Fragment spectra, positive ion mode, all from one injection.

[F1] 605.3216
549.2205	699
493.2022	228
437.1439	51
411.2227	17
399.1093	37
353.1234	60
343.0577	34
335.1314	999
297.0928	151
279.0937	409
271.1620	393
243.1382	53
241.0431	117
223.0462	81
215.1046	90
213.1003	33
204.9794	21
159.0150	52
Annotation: Composition C33H51O6P2+; not identified further. This scan alone may not settle the call. tR 2948 s.

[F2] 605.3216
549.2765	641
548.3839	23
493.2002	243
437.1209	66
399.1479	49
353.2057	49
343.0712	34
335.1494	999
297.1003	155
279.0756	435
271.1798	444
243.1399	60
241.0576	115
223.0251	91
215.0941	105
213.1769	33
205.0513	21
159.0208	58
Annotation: Composition C33H51O6P2+; not identified further. This scan alone may not settle the call. tR 2949 s.

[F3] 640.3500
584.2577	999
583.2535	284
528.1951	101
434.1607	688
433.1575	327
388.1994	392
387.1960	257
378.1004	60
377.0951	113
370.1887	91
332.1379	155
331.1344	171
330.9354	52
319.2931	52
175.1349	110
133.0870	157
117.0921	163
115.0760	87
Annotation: By mass alone: 133.0870 C6H13O3+, 117.0921 C6H13O2+. Often a marker: 133.0870 (polyethylene glycol unit); isomers are possible. tR 2949 s.

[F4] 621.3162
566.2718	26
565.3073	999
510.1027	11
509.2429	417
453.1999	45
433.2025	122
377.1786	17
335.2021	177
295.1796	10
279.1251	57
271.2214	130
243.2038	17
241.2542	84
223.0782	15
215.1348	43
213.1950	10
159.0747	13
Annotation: Composition C33H51O7P2+; not identified further. This scan alone may not settle the call. tR 2960 s.

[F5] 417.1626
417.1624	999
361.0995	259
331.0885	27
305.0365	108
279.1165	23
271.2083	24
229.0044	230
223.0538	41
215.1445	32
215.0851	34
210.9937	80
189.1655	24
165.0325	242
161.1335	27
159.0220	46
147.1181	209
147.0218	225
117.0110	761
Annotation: Tentatively CC(C)(C)c1ccc(OP2OCC3(COP(O)OC3)CO2)c(C(C)(C)C)c1 or a related isomer (C19H30O6P2, [M+H]+). tR 2976 s.
Possible structures for C19H30O6P2 [M+H]+ (probability): CC(C)(C)c1ccc(OP2OCC3(COP(O)OC3)CO2)c(C(C)(C)C)c1 0.35; CC(C)(C)c1cccc(C(C)(C)C)c1OP1OCC2(COP(O)OC2)CO1 (in silico) 0.03; not listed 0.62
Annotated peaks: 417.1624 = C19H31O6P2+ (precursor); 361.0995 = C15H23O6P2+ (loss of C4H8); 305.0365 = C11H15O6P2+; 229.0044 = C5H11O6P2+; 223.0538 = C11H12O3P+; 215.1445 = C15H19O+; 215.0851 = C10H16O3P+; 210.9937 = C5H9O5P2+; 159.0220 = C6H8O3P+; 147.1181 = C11H15+; 147.0218 = C5H8O3P+

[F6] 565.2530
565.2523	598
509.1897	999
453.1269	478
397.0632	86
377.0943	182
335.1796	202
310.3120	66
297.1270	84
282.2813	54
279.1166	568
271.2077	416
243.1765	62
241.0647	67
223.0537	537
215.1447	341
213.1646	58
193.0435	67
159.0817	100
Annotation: Best ion formula, uncertain: C29H43O7P2+. tR 2996 s.
Annotated peaks: 565.2523 = C29H43O7P2+ (precursor); 509.1897 = C25H35O7P2+ (loss of C4H8); 453.1269 = C21H27O7P2+; 397.0632 = C17H19O7P2+; 377.0943 = C15H23O7P2+; 335.1796 = C19H28O3P+; 297.1270 = C15H22O4P+; 279.1166 = C15H20O3P+; 271.2077 = C19H27O+; 243.1765 = C17H23O+; 241.0647 = C11H14O4P+; 223.0537 = C11H12O3P+; 215.1447 = C15H19O+; 159.0817 = C11H11O+

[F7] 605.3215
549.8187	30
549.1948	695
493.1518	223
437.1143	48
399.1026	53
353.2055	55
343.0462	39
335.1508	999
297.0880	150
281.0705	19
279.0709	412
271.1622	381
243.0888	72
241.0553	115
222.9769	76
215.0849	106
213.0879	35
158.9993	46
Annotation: Composition C33H51O6P2+; not identified further. This scan alone may not settle the call. tR 3009 s.

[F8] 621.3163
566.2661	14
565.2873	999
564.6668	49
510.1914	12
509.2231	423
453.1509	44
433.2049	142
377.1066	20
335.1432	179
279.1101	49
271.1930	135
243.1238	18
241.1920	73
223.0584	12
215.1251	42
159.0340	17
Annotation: Likely formula C33H50O7P2 ([M+H]+, ion C33H51O7P2+). Class: Benzene and substituted derivatives. This scan alone may not settle the call. tR 3020 s.
Possible structures for C33H50O7P2 [M+H]+ (probability): CC(C)(C)c1ccc(OP2OCC3(CO2)COP(=O)(Oc2ccc(C(C)(C)C)cc2C(C)(C)C)OC3)c(C(C)(C)C)c1 0.29; CC(C)(C)c1ccc(OP2(=O)OCC3(CO2)COP(=O)(c2ccc(C(C)(C)C)cc2C(C)(C)C)OC3)c(C(C)(C)C)c1 (in silico) 0.03; not listed 0.68
Annotated peaks: 565.2873 = C30H47O6P2+ (loss of C3H4O); 335.1432 = C18H24O4P+; 271.1930 = C15H27O4+

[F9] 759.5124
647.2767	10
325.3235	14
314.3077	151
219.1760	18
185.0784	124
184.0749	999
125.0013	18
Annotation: Ranked ion formulas (unconfirmed): C36H77N2O10P2+ 0.37. tR 3027 s.

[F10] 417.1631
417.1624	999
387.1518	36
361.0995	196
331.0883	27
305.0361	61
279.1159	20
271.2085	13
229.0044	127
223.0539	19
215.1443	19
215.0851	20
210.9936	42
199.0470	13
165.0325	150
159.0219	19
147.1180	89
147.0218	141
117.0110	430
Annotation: Tentatively CC(C)(C)c1ccc(OP2OCC3(COP(O)OC3)CO2)c(C(C)(C)C)c1 or a related isomer (C19H30O6P2, [M+H]+). tR 3047 s.
Possible structures for C19H30O6P2 [M+H]+ (probability): CC(C)(C)c1ccc(OP2OCC3(COP(O)OC3)CO2)c(C(C)(C)C)c1 0.35; CC(C)(C)c1cccc(C(C)(C)C)c1OP1OCC2(COP(O)OC2)CO1 (in silico) 0.03; not listed 0.62
Annotated peaks: 417.1624 = C19H31O6P2+ (precursor); 387.1518 = C18H29O5P2+ (loss of CH2O); 361.0995 = C15H23O6P2+ (loss of C4H8); 331.0883 = C14H21O5P2+ (loss of C5H10O); 305.0361 = C11H15O6P2+; 279.1159 = C15H20O3P+; 229.0044 = C5H11O6P2+; 223.0539 = C11H12O3P+; 215.1443 = C15H19O+; 215.0851 = C10H16O3P+; 210.9936 = C5H9O5P2+; 159.0219 = C6H8O3P+; 147.1180 = C11H15+; 147.0218 = C5H8O3P+

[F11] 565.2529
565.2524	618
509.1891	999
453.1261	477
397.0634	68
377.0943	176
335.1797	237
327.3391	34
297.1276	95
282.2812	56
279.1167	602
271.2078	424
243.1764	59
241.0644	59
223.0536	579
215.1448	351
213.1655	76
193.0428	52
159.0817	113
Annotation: Best ion formula, uncertain: C29H43O7P2+. tR 3056 s.
Annotated peaks: 565.2524 = C29H43O7P2+ (precursor); 509.1891 = C25H35O7P2+ (loss of C4H8); 453.1261 = C21H27O7P2+; 397.0634 = C17H19O7P2+; 377.0943 = C15H23O7P2+; 335.1797 = C19H28O3P+; 297.1276 = C15H22O4P+; 279.1167 = C15H20O3P+; 271.2078 = C19H27O+; 243.1764 = C17H23O+; 241.0644 = C11H14O4P+; 223.0536 = C11H12O3P+; 215.1448 = C15H19O+; 213.1655 = C16H21+; 159.0817 = C11H11O+

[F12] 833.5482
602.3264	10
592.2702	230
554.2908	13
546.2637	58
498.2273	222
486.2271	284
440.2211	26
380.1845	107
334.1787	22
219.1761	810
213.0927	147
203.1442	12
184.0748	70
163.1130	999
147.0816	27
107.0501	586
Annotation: By mass alone: 163.1130 C11H15O+, 107.0501 C7H7O+. tR 3064 s.

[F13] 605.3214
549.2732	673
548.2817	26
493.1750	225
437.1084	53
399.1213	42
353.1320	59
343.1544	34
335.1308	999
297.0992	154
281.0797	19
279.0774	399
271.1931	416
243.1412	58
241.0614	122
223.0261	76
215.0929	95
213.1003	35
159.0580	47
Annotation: Composition C33H51O6P2+; not identified further. This scan alone may not settle the call. tR 3070 s.

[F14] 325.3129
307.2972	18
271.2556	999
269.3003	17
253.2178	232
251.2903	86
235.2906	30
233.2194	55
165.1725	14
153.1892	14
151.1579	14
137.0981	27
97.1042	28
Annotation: Composition C21H41O2+; not identified further. This scan alone may not settle the call. Much of the strong signal is not assigned to this ion. tR 3073 s.

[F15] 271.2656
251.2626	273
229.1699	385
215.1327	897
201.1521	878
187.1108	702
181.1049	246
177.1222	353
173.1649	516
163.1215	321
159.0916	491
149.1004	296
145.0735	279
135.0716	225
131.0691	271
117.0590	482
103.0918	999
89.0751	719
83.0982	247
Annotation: Best ion formula, uncertain: C17H35O2+. Much of the strong signal is not assigned to this ion. tR 3076 s.

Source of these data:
Organism or sample type: Mus musculus
MS platform: LTQ Orbitrap Velos
Preparation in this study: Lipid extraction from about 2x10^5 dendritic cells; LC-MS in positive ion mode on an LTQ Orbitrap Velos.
Treatment: untreated
Time: 0 h
Method: lipidomics, positive mode, LTQ Orbitrap Velos
Material: dendritic cells
Study: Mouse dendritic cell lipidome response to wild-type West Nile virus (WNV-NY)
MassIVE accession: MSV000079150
